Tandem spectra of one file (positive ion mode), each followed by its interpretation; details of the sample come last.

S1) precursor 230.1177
230.1177:999[precursor] 228.1022:70 215.0945:672[C13H13NO2+•] 177.1643:80 165.1642:73 158.0273:85 149.1327:57 141.0007:59 135.1172:62 123.1171:66 121.1016:57[C9H13+] 109.1017:175[C8H13+] 95.0862:190[C7H11+] 83.0853:122[C6H11+] 81.0697:83[C6H9+] 69.0698:82[C5H9+] 58.0652:87[C3H8N+] 57.0699:101[C4H9+]
Result: Best ion formula, uncertain: C14H16NO2+. (p = 0.86). Retention 1317 s.

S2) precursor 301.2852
275.1758:999 267.1958:54 260.1525:65 241.2360:114 240.2326:919[C15H30NO+ (loss of C2H7NO)] 221.1905:55 219.1132:56 218.1293:96 174.0919:59 149.1328:53[C11H17+] 109.1017:56[C8H13+] 95.0861:55[C7H11+] 88.0222:50 69.0707:57[C5H9+] 57.0707:474[C4H9+]
Result: Likely formula C17H36N2O2 ([M+H]+, ion C17H37N2O2+). (p = 0.78). Retention 1316 s.
Possible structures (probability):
lauramidopropyl dimethylamine oxide, CCCCCCCCCCCC(=O)NCCC[N+](C)(C)[O-] as [M+H]+ (0.37)
N-[3-[ethyl(hydroxy)amino]propyl]dodecanamide, CCCCCCCCCCCC(=O)NCCCN(O)CC as [M+H]+ (0.04)
3-(dodecanoylamino)propyl-hydroxy-dimethylazanium, CCCCCCCCCCCC(=O)NCCC[N+](C)(C)O as [M]+ (0.04)
other (0.55)

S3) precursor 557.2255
280.1198:109 279.1165:999[C14H19N2O2S+] 264.0929:114 186.0917:43[C12H12NO+] 172.0760:47[C11H10NO+] 171.1043:52 157.0887:42
Result: Best ion formula, uncertain: C28H37N4O4S2+. (p = 0.87). Retention 1317 s.

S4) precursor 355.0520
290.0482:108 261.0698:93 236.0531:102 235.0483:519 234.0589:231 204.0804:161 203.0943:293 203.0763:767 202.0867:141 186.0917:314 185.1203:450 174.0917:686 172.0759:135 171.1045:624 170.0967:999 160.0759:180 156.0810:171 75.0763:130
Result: No formula scored well. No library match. Retention 1316 s.

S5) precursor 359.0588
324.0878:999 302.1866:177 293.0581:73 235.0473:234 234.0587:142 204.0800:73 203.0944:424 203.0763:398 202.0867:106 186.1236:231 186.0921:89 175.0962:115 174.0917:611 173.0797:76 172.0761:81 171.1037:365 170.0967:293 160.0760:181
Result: No formula scored well. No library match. Retention 1317 s.

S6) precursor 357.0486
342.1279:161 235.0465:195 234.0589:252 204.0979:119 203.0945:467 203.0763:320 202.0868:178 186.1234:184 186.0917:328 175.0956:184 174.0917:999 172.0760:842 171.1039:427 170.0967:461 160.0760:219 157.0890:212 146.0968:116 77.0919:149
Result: Formula candidates: C13H14N2O8P+ (score 0.69, explains 61%). If right, neutral C13H13N2O8P, [M+H]+. Assuming C13H14N2O8P+: fragments: 202.0868 C12H12NO2+, 186.0917 C12H12NO+, 172.0760 C11H10NO+, 160.0760 C10H10NO+, 146.0968 C10H12N+. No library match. Retention 1319 s.

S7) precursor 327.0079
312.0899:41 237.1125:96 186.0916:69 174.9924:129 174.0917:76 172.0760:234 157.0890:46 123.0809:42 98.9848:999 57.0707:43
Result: Likely formula C9H18Cl3O4P ([M+H]+, ion C9H19Cl3O4P+). Retention 1318 s.

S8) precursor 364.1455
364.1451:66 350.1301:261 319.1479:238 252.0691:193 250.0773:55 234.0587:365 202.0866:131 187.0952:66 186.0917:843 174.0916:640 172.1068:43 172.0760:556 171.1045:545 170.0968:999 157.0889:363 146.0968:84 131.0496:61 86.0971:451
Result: Reads as calcium adduct ion (CaC12H28N4O4S+). (p = 0.52). Retention 1317 s.

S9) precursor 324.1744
280.1201:128 279.1166:890[C14H19N2O2S+ (loss of C2H7N)] 235.0624:104 234.0587:321 203.0942:346[C12H13NO2+•] 202.0866:208[C12H12NO2+] 186.0917:441[C12H12NO+] 175.0952:242 174.0917:999 172.0761:114[C11H10NO+] 171.1042:258 170.0967:341 169.0883:199 167.9939:119 158.0603:188[C10H8NO+] 146.0968:105[C10H12N+] 129.0703:250[C10H9+] 57.0707:252[C4H9+]
Result: Best ion formula, uncertain: C16H26N3O2S+. Another ion of the same compound would help confirm this. (p = 0.74). Retention 1318 s.

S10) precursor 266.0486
266.0484:508[precursor] 250.0773:246 249.1851:80 224.0092:95 223.0063:995[C10H7O4S+ (loss of C2H5N)] 220.9907:739 187.0506:105 175.0393:170[C10H7O3+ (loss of C2H5NOS)] 174.0833:88 173.0800:999 172.0760:776[C11H10NO+ (loss of CH2O3S)] 167.9938:79 160.0760:86[C10H10NO+] 159.0442:100[C10H7O2+] 158.0929:486 158.0604:168[C10H8NO+] 157.0890:646[C11H11N+•] 156.0812:97[C11H10N+]
Result: Likely formula C12H11NO4S ([M+H]+, ion C12H12NO4S+). (p = 0.82). Retention 1316 s.

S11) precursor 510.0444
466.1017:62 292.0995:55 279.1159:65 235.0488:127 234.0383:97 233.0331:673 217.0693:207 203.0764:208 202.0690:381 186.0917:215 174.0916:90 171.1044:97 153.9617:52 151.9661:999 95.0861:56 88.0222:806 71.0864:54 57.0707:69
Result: Low-mass fragments fit 95.0861 C7H11+, 71.0864 C5H11+, 57.0707 C4H9+. No formula scored well. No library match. Retention 1318 s.

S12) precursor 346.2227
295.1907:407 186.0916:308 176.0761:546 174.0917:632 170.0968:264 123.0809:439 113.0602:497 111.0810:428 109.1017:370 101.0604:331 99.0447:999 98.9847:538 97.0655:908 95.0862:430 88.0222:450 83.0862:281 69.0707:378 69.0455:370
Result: Low-mass fragments fit 123.0809 C8H11O+, 113.0602 C6H9O2+, 111.0810 C7H11O+, 109.1017 C8H13+, 101.0604 C5H9O2+, 99.0447 C5H7O2+, 97.0655 C6H9O+, 95.0862 C7H11+, 83.0862 C6H11+, 69.0707 C5H9+, 69.0455 C3H5N2+. Formula candidates: C17H32NO6+ (score 0.37, explains 75%). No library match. Retention 1316 s.

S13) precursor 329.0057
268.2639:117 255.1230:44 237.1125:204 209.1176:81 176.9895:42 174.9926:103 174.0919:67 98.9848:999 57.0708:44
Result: Best ion formula, uncertain: C9H19Cl3O4P+. What was isolated is the M+2 isotope of that ion. Retention 1318 s.

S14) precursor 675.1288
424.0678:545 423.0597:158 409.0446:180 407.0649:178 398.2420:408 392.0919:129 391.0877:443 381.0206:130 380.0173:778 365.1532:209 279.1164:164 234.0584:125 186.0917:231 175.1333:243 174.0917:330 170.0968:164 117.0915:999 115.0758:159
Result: Low-mass fragments fit 117.0915 C6H13O2+, 115.0758 C6H11O2+. No formula scored well. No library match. Retention 1317 s.

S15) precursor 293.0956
293.0982:185[precursor] 278.1088:263 274.1917:44 250.0534:86 218.1293:109 210.1127:50 209.1297:328 202.0868:111[C12H12NO2+ (loss of C2H5NOS)] 187.0956:145 186.0918:999[C12H12NO+] 174.1317:49 173.0794:54 172.0760:691[C11H10NO+] 171.1045:203 170.0967:56 157.0889:339[C11H11N+•] 123.0808:44[C8H11O+] 57.0706:178[C4H9+]
Result: Best ion formula, uncertain: C14H17N2O3S+. (p = 0.65). Retention 1316 s.

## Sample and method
Source given for the study: environmental samples
Method: amino acid targeted analysis
Material: fracking fluid
Title: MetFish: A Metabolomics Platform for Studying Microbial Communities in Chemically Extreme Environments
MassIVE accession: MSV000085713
